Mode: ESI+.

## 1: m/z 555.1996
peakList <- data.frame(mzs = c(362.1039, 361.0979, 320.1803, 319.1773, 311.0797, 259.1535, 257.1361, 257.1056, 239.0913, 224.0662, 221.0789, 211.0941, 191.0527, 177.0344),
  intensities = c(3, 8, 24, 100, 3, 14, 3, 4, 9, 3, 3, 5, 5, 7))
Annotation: Formula: undetermined. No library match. Elutes at 4.3 min.

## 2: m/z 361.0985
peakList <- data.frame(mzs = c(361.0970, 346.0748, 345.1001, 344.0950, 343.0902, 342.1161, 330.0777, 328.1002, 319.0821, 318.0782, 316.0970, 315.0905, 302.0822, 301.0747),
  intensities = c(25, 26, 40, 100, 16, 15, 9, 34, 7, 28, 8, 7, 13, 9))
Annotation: Probably not a sample metabolite as such: iron adduct ion, FeC17H23NO4+. Estimated probability 0.75. Elutes at 4.3 min.

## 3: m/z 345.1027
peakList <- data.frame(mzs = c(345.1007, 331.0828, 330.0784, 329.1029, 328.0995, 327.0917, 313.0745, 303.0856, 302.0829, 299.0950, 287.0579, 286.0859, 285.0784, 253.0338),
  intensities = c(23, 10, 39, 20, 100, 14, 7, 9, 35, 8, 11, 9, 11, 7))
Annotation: Losses from the precursor: H2O to 327.0917. Formula: undetermined. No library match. Elutes at 4.3 min.

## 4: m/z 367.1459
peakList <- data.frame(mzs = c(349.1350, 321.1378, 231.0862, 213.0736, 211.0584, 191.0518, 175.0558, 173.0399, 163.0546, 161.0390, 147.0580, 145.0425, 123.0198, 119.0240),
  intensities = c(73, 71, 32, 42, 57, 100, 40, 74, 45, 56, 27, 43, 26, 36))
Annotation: Losses from the precursor: H2O to 349.1350. Candidate ion formulas, none certain: C19H24N2NaO2S+ 0.10. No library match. Elutes at 4.3 min.

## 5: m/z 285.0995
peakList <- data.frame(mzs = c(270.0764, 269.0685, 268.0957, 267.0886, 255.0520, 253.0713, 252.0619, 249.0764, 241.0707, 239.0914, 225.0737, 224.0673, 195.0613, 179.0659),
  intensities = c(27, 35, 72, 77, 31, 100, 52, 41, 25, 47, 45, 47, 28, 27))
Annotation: Ion C14H13N4O3+, likely [M+H]+ of C14H12N4O3; structure open. Elutes at 4.3 min.

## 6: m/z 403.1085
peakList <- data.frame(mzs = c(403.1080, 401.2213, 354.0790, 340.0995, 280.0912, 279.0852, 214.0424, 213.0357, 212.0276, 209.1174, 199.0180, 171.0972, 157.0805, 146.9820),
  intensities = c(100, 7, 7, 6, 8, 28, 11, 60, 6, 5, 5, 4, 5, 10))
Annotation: Formula: undetermined. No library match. Elutes at 4.4 min.

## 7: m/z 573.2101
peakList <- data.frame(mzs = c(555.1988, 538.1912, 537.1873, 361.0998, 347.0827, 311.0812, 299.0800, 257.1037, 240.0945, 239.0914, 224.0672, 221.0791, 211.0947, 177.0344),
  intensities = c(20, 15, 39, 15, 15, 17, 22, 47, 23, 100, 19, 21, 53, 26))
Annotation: Losses from the precursor: H2O to 555.1988, 2 H2O to 537.1873. Formula: undetermined. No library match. Elutes at 4.3 min.

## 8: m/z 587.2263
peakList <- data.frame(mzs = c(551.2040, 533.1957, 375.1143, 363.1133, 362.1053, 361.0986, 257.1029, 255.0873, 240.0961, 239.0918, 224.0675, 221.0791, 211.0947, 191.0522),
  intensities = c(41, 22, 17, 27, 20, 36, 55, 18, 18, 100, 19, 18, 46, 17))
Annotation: Losses from the precursor: 2 H2O to 551.2040. Formula: undetermined. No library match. Elutes at 4.2 min.

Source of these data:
Source: Heterobasidion occidentale
MS platform: impact HD
Material: mushroom fruiting body tissue
Setting: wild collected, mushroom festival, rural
Extract: methanol
Dataset: Mount Pisgah Mushrooms 2019 Samples
Tags: Mushrooms, Mount Pisgah
